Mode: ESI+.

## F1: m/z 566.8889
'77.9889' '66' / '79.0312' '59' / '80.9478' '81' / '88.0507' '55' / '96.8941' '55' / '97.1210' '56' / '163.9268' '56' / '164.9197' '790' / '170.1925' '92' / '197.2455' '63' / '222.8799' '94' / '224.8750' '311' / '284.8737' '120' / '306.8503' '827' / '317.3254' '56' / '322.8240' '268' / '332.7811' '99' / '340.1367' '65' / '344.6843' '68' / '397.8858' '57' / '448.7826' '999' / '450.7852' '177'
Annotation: Likely inorganic or metal-containing ion. Elutes at 36 s.

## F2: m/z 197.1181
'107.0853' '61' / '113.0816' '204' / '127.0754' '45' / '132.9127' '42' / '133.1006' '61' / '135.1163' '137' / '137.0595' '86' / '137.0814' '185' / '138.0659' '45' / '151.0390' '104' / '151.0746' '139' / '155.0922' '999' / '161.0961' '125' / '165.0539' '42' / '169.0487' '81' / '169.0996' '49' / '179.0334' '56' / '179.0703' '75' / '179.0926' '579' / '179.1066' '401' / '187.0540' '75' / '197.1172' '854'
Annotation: The ion is C11H17O3+. Elutes at 22 s.

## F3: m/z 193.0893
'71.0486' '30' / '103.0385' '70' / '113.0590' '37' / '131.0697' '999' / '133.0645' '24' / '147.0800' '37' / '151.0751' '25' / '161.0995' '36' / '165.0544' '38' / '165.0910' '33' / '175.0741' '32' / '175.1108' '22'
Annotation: Ion C8H17O3S+, likely [M]+ of C8H17O3S; structure open. Elutes at 44 s.
Candidates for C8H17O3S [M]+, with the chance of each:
- COC(=O)CC(O)CC[S+](C)C (in silico), p=19%
- other, p=81%
Fragment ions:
- 103.0385 C4H7O3+
- 131.0697 C6H11O3+

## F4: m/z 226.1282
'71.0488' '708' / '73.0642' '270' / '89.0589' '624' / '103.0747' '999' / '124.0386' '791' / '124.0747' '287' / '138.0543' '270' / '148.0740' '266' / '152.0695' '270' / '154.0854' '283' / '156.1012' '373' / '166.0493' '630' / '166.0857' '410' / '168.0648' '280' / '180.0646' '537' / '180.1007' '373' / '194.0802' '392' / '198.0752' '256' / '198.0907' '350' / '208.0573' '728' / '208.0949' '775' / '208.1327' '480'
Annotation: By mass alone: 89.0589 C4H9O2+. Possible markers: 89.0589 (polyethylene glycol unit). Formula: undetermined. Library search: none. Elutes at 65 s.

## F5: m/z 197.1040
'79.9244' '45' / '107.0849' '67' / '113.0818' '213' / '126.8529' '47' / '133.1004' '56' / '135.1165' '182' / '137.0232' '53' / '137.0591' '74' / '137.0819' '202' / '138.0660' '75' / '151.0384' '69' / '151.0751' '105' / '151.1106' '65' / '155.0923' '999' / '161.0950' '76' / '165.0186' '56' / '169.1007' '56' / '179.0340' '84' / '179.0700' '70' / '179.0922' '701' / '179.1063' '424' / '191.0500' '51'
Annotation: Neutral losses: H2O to 179.0922, C2H2O to 155.0923, C2H4O2 to 137.0819. By mass alone: 151.0751 C9H11O2+, 133.1004 C10H13+, 113.0818 C4H9N4+, 107.0849 C8H11+. Formula: undetermined. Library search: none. Elutes at 11 s.

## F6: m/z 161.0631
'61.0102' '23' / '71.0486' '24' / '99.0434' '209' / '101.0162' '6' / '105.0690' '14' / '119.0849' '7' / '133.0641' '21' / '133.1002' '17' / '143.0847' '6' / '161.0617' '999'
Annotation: Tentative composition C7H13O2S+. Elutes at 45 s.
Candidates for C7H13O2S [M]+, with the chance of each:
- [(E)-4-methoxy-4-oxobut-2-enyl]-dimethylsulfanium, COC(=O)C=CC[S+](C)C, p=10%
- C=C(C[S+](C)C)C(=O)OC (in silico), p=5%
- CC(=O)C(=O)CC[S+](C)C (in silico), p=4%
- other, p=81%
Fragment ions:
- 61.0102 C2H5S+
- 71.0486 C4H7O+
- 99.0434 C5H7O2+
- 161.0617 C7H13O2S+ precursor

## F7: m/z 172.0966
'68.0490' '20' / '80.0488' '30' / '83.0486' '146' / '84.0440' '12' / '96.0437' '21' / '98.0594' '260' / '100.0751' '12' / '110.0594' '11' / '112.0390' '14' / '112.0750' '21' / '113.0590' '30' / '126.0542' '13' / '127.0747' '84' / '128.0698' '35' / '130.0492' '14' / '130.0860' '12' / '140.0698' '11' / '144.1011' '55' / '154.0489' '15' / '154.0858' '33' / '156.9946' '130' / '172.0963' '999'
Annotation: Tentative composition C8H14NO3+. The call may need more than this one scan. Elutes at 52 s.
Candidates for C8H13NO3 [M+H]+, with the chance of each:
- 1,4-dioxa-8-azaspiro[4.5]decane-8-carbaldehyde, O=CN1CCC2(CC1)OCCO2, p=25%
- 1,4-dioxa-9-azaspiro[4.5]decane-9-carbaldehyde, O=CN1CCCC2(C1)OCCO2, p=5%
- other, p=70%
Fragment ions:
- 68.0490 C4H6N+
- 80.0488 C5H6N+
- 83.0486 C5H7O+
- 84.0440 C4H6NO+
- 96.0437 C5H6NO+
- 98.0594 C5H8NO+
- 100.0751 C5H10NO+
- 110.0594 C6H8NO+
- 112.0390 C5H6NO2+
- 112.0750 C6H10NO+
- 113.0590 C6H9O2+
- 126.0542 C6H8NO2+
- 127.0747 C7H11O2+
- 128.0698 C6H10NO2+
- 130.0492 C5H8NO3+
- 130.0860 C6H12NO2+
- 140.0698 C7H10NO2+
- 144.1011 C7H14NO2+
- 154.0858 C8H12NO2+
- 172.0963 C8H14NO3+ precursor

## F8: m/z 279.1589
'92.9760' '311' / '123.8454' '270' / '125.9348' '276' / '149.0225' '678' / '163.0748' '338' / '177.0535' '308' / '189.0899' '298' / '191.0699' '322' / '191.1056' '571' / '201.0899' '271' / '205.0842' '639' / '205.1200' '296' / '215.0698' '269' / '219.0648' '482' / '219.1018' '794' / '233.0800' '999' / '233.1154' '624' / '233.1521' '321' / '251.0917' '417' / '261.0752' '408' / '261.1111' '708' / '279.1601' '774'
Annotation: The ion is C16H23O4+. Elutes at 4 s.

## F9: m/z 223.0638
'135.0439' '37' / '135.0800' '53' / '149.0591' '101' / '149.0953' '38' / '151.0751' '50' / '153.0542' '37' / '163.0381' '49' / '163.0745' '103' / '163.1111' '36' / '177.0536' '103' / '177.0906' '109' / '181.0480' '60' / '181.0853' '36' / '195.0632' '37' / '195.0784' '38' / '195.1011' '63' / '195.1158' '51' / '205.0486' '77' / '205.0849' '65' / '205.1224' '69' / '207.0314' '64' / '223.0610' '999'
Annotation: Reads as calcium adduct ion (CaC10H15O3+). Elutes at 7 s.

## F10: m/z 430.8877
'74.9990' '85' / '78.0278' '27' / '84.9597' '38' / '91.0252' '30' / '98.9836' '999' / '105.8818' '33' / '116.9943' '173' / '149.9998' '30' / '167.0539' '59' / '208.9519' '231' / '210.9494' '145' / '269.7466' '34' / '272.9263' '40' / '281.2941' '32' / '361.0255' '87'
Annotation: Likely inorganic or metal-containing ion. Elutes at 20 s.

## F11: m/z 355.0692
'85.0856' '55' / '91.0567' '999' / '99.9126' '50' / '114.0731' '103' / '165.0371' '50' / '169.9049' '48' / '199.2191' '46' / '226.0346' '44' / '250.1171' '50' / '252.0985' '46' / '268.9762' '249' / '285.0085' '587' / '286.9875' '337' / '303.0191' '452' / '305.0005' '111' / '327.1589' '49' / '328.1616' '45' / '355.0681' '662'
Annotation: Likely inorganic or metal-containing ion. A better scan would help confirm this. Elutes at 25 s.

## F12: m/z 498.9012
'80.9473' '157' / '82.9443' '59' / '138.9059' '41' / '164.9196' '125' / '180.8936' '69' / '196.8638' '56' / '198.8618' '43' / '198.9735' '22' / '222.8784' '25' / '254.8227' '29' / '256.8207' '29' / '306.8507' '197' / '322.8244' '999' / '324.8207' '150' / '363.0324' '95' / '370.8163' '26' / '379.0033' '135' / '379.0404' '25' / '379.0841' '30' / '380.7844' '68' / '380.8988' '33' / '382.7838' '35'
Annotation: Likely inorganic or metal-containing ion. Elutes at 36 s.

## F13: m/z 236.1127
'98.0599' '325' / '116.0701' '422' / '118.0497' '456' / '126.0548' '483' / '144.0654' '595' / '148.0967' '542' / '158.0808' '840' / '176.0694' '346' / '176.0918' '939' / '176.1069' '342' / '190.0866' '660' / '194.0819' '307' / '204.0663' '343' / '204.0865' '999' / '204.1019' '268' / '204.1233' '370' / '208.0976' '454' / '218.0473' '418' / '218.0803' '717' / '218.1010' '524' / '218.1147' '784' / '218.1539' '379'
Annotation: The ion is C9H18NO6+. Another ion of the same compound would help confirm this. Elutes at 47 s.

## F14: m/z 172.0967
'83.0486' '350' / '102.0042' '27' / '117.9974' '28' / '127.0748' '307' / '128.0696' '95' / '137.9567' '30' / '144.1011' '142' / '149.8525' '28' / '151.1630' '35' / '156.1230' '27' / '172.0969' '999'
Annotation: Ion C8H14NO3+, likely [M+H]+ of C8H13NO3; structure open. Elutes at 7 s.
Candidates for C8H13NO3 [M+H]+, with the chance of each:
- 1,4-dioxa-8-azaspiro[4.5]decane-8-carbaldehyde, O=CN1CCC2(CC1)OCCO2, p=35%
- 1,4-dioxa-9-azaspiro[4.5]decane-9-carbaldehyde, O=CN1CCCC2(C1)OCCO2, p=7%
- other, p=58%
Fragment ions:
- 83.0486 C5H7O+
- 127.0748 C7H11O2+
- 128.0696 C6H10NO2+
- 144.1011 C7H14NO2+
- 172.0969 C8H14NO3+ precursor

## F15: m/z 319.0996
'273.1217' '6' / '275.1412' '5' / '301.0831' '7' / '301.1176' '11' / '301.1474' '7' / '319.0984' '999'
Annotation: The ion is C11H20NaO9+. A better scan would help confirm this. Elutes at 66 s.

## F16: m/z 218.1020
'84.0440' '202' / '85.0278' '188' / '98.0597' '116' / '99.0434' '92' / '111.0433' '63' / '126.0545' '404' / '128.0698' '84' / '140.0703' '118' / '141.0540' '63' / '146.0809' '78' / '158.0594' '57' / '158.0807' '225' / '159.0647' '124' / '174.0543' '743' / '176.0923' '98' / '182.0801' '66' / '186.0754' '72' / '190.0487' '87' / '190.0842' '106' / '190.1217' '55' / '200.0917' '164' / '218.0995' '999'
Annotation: The ion is C9H16NO5+. A better scan would help confirm this. Elutes at 64 s.
Fragment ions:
- 84.0440 C4H6NO+
- 85.0278 C4H5O2+
- 98.0597 C5H8NO+
- 99.0434 C5H7O2+
- 111.0433 C6H7O2+
- 126.0545 C6H8NO2+
- 128.0698 C6H10NO2+
- 140.0703 C7H10NO2+
- 141.0540 C7H9O3+
- 146.0809 C6H12NO3+
- 158.0807 C7H12NO3+
- 159.0647 C7H11O4+
- 182.0801 C9H12NO3+
- 186.0754 C8H12NO4+
- 200.0917 C9H14NO4+
- 218.0995 C9H16NO5+ precursor

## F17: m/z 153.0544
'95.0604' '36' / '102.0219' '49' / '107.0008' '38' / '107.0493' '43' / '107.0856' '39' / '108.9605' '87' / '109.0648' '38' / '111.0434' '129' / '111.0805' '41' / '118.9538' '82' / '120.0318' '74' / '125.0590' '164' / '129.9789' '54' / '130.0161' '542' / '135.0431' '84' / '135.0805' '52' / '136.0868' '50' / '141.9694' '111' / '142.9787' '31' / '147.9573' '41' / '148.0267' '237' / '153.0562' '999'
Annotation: Neutral losses: H2O to 135.0431, CO to 125.0590, C2H2O to 111.0434. By mass alone: 125.0590 C7H9O2+, 111.0434 C6H7O2+, 109.0648 C7H9O+, 107.0493 C7H7O+, 95.0604 C5H7N2+. Formula: undetermined. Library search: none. Elutes at 35 s.

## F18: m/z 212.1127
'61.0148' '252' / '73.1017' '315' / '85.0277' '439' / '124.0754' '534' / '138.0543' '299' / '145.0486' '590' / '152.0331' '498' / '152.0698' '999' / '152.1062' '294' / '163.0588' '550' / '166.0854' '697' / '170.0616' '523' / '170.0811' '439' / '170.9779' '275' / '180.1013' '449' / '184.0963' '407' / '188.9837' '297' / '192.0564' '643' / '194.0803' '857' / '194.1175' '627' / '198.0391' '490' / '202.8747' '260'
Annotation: Tentative composition C7H18NO6+. The call may need more than this one scan. Elutes at 50 s.

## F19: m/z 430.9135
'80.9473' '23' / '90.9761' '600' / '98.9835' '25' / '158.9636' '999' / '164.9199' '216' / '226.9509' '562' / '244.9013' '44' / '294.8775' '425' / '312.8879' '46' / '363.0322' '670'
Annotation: Reads as salt cluster ion (C6H6O12Na7+). Elutes at 35 s.

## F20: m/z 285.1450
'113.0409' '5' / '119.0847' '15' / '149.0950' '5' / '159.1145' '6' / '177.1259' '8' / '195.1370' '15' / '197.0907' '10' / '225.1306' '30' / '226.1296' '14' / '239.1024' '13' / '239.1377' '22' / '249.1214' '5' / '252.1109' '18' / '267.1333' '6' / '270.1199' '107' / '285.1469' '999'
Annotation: Neutral losses: C2H6O to 239.1024. Ranked ion formulas (unconfirmed): C13H21N2O5+ 0.68. The first would be C13H20N2O5 as [M+H]+. Under C13H21N2O5+: peaks explained: 267.1333 C13H19N2O4+, 249.1214 C13H17N2O3+, 239.1377 C12H19N2O3+, 239.1024 C11H15N2O4+, 197.0907 C9H13N2O3+, 195.1370 C12H19O2+, 177.1259 C12H17O+, 149.0950 C10H13O+, 119.0847 C9H11+. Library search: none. Elutes at 40 s.

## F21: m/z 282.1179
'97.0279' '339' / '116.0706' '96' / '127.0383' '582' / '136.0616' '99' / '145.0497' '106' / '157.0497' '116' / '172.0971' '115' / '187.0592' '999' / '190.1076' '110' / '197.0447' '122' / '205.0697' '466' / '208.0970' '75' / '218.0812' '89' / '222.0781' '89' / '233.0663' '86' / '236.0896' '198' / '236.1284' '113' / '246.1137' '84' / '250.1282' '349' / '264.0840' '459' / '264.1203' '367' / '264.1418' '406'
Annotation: By mass alone: 116.0706 C5H10NO2+. Formula: undetermined. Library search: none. Elutes at 57 s.

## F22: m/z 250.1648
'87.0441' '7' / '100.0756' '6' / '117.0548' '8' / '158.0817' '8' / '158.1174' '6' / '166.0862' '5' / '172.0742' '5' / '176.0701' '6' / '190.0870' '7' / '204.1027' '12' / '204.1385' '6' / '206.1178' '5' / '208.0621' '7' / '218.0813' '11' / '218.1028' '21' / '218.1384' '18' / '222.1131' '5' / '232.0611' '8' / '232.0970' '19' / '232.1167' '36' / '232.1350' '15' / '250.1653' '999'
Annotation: Neutral losses: CH4O to 218.1384. By mass alone: 158.1174 C8H16NO2+, 117.0548 C5H9O3+, 100.0756 C5H10NO+, 87.0441 C4H7O2+. Formula: undetermined. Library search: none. Elutes at 45 s.

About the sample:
Source given for the study: environmental samples
MS platform: LTQ Orbitrap Elite
Study design: Marine dissolved organic matter was collected from a pier over a diel cycle in 2022 and profiled by non-targeted LC-MS/MS in positive mode.
Extract: PPL solid-phase extraction
Method: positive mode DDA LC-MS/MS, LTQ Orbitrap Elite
Setting: coastal pier, diel sampling
Material: seawater dissolved organic matter
Study: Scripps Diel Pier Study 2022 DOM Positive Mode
